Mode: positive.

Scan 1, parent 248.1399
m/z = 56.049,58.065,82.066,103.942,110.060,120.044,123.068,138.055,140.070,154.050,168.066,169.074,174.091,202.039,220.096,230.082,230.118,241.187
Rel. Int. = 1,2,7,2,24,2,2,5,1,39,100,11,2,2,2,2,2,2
Fragments with one fitting formula: 138.055 C7H8NO2+, 110.060 C6H8NO+, 82.066 C5H8N+. Elutes at 8.9 min.

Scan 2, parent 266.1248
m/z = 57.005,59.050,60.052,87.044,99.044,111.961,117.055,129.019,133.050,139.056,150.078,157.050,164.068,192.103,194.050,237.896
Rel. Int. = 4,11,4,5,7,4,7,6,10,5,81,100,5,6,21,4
Tentative composition C11H16N5O3+. Elutes at 8.8 min.

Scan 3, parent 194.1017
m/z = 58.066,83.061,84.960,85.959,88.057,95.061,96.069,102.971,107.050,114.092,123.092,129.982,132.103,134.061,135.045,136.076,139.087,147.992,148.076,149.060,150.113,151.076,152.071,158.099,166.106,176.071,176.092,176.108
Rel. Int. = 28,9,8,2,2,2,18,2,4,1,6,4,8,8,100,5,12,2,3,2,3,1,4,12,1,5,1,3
Fragments with one fitting formula: 132.103 C6H14NO2+, 83.061 C4H7N2+, 58.066 C3H8N+. Elutes at 8.8 min.

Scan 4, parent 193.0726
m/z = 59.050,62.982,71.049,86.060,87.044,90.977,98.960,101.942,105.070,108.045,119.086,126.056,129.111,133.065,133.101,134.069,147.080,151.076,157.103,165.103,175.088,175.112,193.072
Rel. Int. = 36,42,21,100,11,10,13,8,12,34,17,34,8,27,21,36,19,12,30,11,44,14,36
Fragments with one fitting formula: 126.056 C6H8NO2+, 119.086 C9H11+, 108.045 C6H6NO+, 87.044 C4H7O2+, 86.060 C4H8NO+, 71.049 C4H7O+, 59.050 C3H7O+. Elutes at 9.0 min.

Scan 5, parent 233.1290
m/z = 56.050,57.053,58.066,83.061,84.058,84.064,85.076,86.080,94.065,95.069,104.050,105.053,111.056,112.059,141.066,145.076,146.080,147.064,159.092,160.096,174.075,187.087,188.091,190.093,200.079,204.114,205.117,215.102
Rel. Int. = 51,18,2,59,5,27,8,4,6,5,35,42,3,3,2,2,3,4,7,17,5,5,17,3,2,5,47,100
Fragments with one fitting formula: 159.092 C10H11N2+, 104.050 C7H6N+, 94.065 C6H8N+, 85.076 C4H9N2+, 83.061 C4H7N2+, 56.050 C3H6N+. Elutes at 8.9 min.

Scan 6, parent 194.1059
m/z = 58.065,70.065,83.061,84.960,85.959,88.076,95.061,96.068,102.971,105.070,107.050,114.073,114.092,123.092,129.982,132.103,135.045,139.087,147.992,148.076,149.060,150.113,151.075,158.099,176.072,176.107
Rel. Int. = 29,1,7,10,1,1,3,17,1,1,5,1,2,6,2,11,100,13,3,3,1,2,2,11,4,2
Fragments with one fitting formula: 139.087 C7H11N2O+, 123.092 C7H11N2+, 83.061 C4H7N2+, 58.065 C3H8N+. Elutes at 8.6 min.

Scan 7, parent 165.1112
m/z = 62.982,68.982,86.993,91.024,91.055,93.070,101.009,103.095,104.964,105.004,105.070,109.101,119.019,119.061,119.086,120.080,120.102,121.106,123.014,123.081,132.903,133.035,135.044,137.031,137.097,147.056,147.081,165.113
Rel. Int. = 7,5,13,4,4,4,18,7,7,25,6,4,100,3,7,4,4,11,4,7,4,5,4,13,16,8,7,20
No annotation. Elutes at 8.8 min.

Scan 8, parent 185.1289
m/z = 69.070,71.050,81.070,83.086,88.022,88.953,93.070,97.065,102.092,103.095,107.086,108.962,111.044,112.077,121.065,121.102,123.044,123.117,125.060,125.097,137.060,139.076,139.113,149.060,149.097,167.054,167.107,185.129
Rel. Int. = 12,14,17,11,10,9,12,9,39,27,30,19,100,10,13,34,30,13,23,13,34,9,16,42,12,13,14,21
label = C5H9+,C4H7O+,C6H9+,C6H11+,-,-,C7H9+ (C2H8N2O2 lost),C6H9O+ (C3H8N2O lost),C5H12NO+ (C4H5NO lost),-,C8H11+ (CH6N2O2 lost),-,C6H7O2+ (C3H10N2 lost),C6H10NO+ (C3H7NO lost),C8H9O+ (CH8N2O lost),-,-,-,C7H9O2+ (C2H8N2 lost),C8H13O+ (CH4N2O lost),-,C8H11O2+ (CH6N2 lost),-,-,-,-,-,C9H17N2O2+ (precursor)
Tentative composition C9H17N2O2+. (p = 0.89). Elutes at 9.0 min.

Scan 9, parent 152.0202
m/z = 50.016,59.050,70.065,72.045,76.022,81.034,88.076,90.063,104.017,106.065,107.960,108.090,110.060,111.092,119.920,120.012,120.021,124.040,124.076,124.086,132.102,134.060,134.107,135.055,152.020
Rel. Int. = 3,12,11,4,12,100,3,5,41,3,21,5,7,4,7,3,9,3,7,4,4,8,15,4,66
Mass differences fit CH4S to 104.017. Elutes at 8.7 min.

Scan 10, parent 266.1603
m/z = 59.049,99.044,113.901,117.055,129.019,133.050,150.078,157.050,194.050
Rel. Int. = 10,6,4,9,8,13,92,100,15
Tentative composition C11H24NO6+. This spectrum alone may not be enough to confirm it. Some main peaks are unassigned, so the spectrum may be mixed. Elutes at 8.8 min.

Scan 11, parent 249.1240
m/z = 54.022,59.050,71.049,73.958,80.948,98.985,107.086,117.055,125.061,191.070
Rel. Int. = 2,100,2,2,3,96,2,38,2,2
Fragments with one fitting formula: 117.055 C5H9O3+, 59.050 C3H7O+. Elutes at 8.7 min.

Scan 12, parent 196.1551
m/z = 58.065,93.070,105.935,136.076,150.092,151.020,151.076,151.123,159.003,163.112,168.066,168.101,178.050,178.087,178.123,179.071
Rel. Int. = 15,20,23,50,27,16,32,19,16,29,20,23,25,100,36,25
Fragments with one fitting formula: 151.123 C9H15N2+. Elutes at 8.8 min.

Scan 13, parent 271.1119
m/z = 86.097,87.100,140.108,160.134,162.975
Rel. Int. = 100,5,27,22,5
label = C5H12N+,-,C8H14NO+,-,-
Tentative composition C12H19N2O3S+. (p = 0.62). Elutes at 8.7 min.

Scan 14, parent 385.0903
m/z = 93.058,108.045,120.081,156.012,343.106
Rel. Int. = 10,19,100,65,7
label = -,C6H6NO+,C8H10N+,C6H6NO2S+,-
Tentative composition C16H21N2O5S2+. (p = 0.64). Elutes at 9.1 min.
Chance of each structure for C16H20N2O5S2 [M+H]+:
- 4-[2-[2-(4-aminophenyl)sulfonylethoxy]ethylsulfonyl]aniline, Nc1ccc(S(=O)(=O)CCOCCS(=O)(=O)c2ccc(N)cc2)cc1: 0.46
- other: 0.54

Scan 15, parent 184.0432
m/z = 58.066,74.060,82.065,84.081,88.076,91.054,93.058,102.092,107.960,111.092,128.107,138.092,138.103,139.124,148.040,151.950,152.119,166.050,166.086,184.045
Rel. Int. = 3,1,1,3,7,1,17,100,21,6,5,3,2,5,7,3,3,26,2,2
Not annotated. Elutes at 9.0 min.

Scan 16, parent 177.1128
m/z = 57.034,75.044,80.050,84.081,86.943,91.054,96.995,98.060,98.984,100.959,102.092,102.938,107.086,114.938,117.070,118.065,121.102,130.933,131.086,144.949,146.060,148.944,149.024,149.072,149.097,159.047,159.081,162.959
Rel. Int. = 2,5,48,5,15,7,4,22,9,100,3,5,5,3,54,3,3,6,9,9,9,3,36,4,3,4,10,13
Fragments with one fitting formula: 98.060 C5H8NO+, 84.081 C5H10N+, 80.050 C5H6N+. Elutes at 8.8 min.

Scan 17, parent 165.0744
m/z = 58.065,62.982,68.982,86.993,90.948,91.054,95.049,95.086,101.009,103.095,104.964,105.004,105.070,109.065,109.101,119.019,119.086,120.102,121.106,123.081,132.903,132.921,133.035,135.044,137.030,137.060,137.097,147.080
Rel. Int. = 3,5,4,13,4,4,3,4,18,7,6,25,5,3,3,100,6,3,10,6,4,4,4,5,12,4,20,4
Fragments with one fitting formula: 119.086 C9H11+, 105.070 C8H9+. Elutes at 8.9 min.

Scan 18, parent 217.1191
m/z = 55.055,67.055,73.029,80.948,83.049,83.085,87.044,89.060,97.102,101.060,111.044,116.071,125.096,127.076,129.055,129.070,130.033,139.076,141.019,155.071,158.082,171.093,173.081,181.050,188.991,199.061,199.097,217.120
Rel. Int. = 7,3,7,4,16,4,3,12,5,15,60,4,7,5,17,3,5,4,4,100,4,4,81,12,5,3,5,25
Fragments with one fitting formula: 173.081 C8H13O4+, 155.071 C8H11O3+, 129.055 C6H9O3+, 125.096 C8H13O+, 111.044 C6H7O2+, 101.060 C5H9O2+, 89.060 C4H9O2+, 83.049 C5H7O+, 73.029 C3H5O2+, 55.055 C4H7+. Elutes at 8.7 min.

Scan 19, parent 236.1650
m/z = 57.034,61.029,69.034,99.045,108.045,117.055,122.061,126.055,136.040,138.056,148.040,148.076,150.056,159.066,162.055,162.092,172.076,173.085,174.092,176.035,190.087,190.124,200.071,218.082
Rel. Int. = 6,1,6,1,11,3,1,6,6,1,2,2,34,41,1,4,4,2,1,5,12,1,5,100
Fragments with one fitting formula: 126.055 C6H8NO2+, 108.045 C6H6NO+, 69.034 C4H5O+, 57.034 C3H5O+. Elutes at 8.9 min.

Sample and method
Acquired on: Q Exactive
Preparation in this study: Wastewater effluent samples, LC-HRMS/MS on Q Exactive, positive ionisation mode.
Material: wastewater effluent
Method: positive mode LC-MS/MS Q Exactive
Data set: Retrospective Non-target Analysis to Support Regulatory Water Monitoring of Swiss Wastewater
